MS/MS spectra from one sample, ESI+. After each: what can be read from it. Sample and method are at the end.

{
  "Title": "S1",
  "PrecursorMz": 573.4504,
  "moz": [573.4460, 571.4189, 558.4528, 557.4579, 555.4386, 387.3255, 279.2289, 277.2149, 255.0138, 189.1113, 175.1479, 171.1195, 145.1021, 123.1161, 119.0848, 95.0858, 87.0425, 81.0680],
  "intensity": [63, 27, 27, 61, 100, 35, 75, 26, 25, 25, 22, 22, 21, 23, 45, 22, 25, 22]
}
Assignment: Ion formula C36H61O5+; adduct and structure open. Retention 7.9 min.

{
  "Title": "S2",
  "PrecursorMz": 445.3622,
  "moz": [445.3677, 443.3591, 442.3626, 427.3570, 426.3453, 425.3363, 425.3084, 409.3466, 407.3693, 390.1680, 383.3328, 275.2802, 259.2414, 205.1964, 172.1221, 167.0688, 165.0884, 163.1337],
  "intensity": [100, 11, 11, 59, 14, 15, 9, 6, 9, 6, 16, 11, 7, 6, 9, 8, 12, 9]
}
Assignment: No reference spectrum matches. No formula scored well. Retention 7.9 min.

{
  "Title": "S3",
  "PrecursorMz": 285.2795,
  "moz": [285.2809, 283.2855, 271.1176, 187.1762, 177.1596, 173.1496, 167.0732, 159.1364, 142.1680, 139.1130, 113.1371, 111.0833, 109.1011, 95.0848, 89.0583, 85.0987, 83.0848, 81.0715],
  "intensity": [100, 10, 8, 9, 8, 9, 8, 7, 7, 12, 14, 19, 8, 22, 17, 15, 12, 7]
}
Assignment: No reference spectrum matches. No formula scored well. Low-mass fragments fit 83.0848 C6H11+. Retention 8.1 min.

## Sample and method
Species: Homo sapiens
Acquired on: maXis
Material: feces
Title: Danone fermentation study
